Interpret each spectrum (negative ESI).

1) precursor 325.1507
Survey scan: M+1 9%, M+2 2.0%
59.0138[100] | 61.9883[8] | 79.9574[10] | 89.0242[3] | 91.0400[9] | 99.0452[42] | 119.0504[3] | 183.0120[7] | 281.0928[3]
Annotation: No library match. Ranked ion formulas (unconfirmed): C13H25O9- (score 0.85, explains 56%). Assuming C13H25O9-: fragments: 99.0452 C5H7O2-, 91.0400 C3H7O3-, 59.0138 C2H3O2-. Retention time: 2.4 min. Energy setting: 77.

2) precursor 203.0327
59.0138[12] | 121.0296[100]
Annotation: C9H8NaO4-; most likely C8H8O2 as [M-H+HCOONa]-. No structure assigned. This ion alone may not settle the call. The spectrum may be mixed. Retention time: 2.5 min. Energy setting: 77.
Peaks: m/z 121.0296 C7H5O2- (C2H3NaO2 lost) | m/z 59.0138 C2H3O2- (C7H5NaO2 lost)

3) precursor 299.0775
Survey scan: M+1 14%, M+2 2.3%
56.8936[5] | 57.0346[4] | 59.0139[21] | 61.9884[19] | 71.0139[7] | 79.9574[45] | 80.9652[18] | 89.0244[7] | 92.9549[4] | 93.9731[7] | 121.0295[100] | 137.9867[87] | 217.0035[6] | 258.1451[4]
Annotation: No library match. No confident formula. By mass alone: 89.0244 C3H5O3-, 71.0139 C3H3O2-, 59.0139 C2H3O2-. Retention time: 2.5 min. Energy setting: 77.

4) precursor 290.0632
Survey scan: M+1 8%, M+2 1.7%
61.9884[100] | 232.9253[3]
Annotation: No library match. Ranked ion formulas (unconfirmed): C9H12N3O8- (score 0.90, explains 57%). Retention time: 2.3 min. Energy setting: 77.

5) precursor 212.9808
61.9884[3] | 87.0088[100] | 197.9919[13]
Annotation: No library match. Ranked ion formulas (unconfirmed): C4H6O8P- (score 0.71, explains 52%). If right, neutral C4H7O8P, [M-H]-. By mass alone: 87.0088 C3H3O3-. The spectrum may be mixed. Retention time: 2.6 min. Energy setting: 77.

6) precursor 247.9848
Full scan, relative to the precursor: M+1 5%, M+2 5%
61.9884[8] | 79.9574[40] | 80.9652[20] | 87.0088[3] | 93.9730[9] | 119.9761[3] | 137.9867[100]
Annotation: Likely inorganic or metal-containing ion. Retention time: 2.7 min. Energy setting: 77.

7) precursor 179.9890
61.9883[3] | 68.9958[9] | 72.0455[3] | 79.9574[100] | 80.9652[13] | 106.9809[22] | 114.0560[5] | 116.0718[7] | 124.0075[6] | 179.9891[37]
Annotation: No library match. Ranked ion formulas (unconfirmed): C4H7NO3PS- (score 0.74, explains 78%). If right, neutral C4H8NO3PS, [M-H]-. The spectrum may be mixed. Retention time: 2.5 min. Energy setting: 77.

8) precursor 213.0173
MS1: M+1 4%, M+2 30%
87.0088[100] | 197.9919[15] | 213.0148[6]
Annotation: Tentative composition C6H10ClO6-. Retention time: 2.6 min. Energy setting: 77.
Peaks: m/z 213.0148 C6H10ClO6- (precursor) | m/z 87.0088 C3H3O3- (C3H7ClO3 lost)
Chance of each structure for C6H10O6 [M+Cl]-: 2,3,4-trihydroxy-5-(hydroxymethyl)oxolane-2-carbaldehyde, O=CC1(O)OC(CO)C(O)C1O (8%) | Glucosone, O=CC(=O)C(O)C(O)C(O)CO (8%) | [(2R,3S,4R)-3,4,5-trihydroxy-1-oxopentan-2-yl] formate, O=COC(C=O)C(O)C(O)CO (5%) | [2,4-dihydroxy-5-(hydroxymethyl)oxolan-3-yl] formate, O=COC1C(O)OC(CO)C1O (4%) | 2-hydroxy-2-[(1R,2R)-1,2,3-trihydroxypropyl]propanedial, O=CC(O)(C=O)C(O)C(O)CO (4%) | something else (71%)

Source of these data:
Organism: Mus musculus
Mass spectrometer: Thermo orbitrap exploris 240
Preparation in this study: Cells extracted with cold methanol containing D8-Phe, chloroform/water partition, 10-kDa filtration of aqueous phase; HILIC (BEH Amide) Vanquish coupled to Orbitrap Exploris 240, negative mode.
Material: differentiated brown adipocytes
Genotype: control (empty vector)
Time: 2 h
Treatment: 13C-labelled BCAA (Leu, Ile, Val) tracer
Sample: Cell
Data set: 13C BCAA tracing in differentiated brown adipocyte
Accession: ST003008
